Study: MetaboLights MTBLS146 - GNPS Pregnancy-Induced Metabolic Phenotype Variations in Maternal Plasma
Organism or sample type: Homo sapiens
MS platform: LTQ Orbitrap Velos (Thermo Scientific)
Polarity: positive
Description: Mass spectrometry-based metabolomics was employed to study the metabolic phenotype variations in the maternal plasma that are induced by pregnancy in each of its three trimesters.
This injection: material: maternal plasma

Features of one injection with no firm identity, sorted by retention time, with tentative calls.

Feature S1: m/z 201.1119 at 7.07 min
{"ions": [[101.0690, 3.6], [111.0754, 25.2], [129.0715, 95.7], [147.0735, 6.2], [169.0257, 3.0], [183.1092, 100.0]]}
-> Tentative composition C10H17O4+. This scan alone may not settle the call. Much of the strong signal is not assigned to this ion.

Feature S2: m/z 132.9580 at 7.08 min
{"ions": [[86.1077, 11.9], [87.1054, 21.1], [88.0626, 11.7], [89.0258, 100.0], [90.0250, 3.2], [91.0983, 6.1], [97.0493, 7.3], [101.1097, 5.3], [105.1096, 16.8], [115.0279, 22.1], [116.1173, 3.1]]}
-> Reads as inorganic or metal-containing ion. This scan alone may not settle the call.

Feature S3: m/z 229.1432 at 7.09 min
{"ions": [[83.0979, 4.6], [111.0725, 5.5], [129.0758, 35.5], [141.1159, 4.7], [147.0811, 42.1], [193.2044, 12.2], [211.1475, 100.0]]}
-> Tentative composition C12H21O4+. This scan alone may not settle the call. Much of the strong signal is not assigned to this ion.

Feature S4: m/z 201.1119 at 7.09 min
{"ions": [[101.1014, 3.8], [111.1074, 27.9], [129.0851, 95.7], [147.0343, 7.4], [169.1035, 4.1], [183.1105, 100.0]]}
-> Tentative composition C10H17O4+. This scan alone may not settle the call. Much of the strong signal is not assigned to this ion.

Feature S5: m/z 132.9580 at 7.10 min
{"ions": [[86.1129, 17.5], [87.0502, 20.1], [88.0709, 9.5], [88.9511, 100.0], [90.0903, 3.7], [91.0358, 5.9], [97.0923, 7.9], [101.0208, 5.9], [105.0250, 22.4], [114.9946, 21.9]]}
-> Reads as inorganic or metal-containing ion. This scan alone may not settle the call.

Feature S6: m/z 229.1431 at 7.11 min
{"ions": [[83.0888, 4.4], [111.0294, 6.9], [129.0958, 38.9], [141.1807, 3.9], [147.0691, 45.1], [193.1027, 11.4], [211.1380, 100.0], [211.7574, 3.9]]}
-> Tentative composition C12H21O4+. This scan alone may not settle the call. Much of the strong signal is not assigned to this ion.

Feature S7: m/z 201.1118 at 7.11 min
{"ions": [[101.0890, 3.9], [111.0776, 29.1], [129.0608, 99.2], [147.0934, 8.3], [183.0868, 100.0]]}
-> Tentative composition C10H17O4+. This scan alone may not settle the call. Much of the strong signal is not assigned to this ion.

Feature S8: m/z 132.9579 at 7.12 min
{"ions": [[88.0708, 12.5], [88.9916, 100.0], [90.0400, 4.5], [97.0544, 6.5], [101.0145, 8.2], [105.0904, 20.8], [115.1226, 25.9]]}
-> Reads as inorganic or metal-containing ion. This scan alone may not settle the call.

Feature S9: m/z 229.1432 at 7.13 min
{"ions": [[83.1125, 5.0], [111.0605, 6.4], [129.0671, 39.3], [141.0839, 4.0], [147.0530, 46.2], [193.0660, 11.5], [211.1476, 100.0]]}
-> Ion formula C12H21O4+; adduct and structure open. This scan alone may not settle the call. Much of the strong signal is not assigned to this ion.

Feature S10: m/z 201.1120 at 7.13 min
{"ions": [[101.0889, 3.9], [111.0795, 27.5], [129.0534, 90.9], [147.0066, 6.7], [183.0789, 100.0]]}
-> Tentative composition C10H17O4+. This scan alone may not settle the call.
Fragment ions: 111.0795 C7H11O+ loss of C3H6O3; 129.0534 C6H9O3+ loss of C4H8O

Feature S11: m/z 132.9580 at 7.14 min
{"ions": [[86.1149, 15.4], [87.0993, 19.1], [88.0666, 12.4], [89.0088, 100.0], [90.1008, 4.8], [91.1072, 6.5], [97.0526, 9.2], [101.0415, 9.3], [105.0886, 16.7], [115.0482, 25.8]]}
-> Reads as inorganic or metal-containing ion. This scan alone may not settle the call.

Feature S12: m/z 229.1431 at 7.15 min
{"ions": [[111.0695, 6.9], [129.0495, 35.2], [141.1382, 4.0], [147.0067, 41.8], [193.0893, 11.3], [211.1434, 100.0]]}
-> Tentative composition C12H21O4+. This scan alone may not settle the call. Much of the strong signal is not assigned to this ion.

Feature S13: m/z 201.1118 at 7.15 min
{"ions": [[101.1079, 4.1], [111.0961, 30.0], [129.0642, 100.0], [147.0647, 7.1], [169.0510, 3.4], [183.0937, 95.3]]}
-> Tentative composition C10H17O4+. This scan alone may not settle the call. Much of the strong signal is not assigned to this ion.

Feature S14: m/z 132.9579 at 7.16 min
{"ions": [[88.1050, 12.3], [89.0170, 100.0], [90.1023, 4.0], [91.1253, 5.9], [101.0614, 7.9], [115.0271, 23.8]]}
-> Reads as inorganic or metal-containing ion. This scan alone may not settle the call.

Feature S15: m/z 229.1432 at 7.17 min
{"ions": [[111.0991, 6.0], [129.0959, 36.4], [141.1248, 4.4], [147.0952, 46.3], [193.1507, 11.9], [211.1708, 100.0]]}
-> Tentative composition C12H21O4+. This scan alone may not settle the call. Much of the strong signal is not assigned to this ion.

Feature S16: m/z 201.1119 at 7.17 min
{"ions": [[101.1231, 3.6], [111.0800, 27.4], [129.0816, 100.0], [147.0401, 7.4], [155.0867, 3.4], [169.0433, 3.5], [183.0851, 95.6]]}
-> Tentative composition C10H17O4+. This scan alone may not settle the call. Much of the strong signal is not assigned to this ion.

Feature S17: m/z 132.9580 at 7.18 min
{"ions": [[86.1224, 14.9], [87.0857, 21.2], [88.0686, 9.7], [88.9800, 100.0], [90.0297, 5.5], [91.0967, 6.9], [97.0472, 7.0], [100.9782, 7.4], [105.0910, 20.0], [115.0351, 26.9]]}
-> Reads as inorganic or metal-containing ion. This scan alone may not settle the call.

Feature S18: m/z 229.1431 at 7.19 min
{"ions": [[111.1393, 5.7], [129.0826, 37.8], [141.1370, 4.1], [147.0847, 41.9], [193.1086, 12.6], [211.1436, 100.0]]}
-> Tentative composition C12H21O4+. This scan alone may not settle the call. Much of the strong signal is not assigned to this ion.

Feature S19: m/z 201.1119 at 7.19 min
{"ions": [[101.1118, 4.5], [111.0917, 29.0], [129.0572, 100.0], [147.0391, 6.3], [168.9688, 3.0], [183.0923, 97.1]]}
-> Tentative composition C10H17O4+. This scan alone may not settle the call. Much of the strong signal is not assigned to this ion.
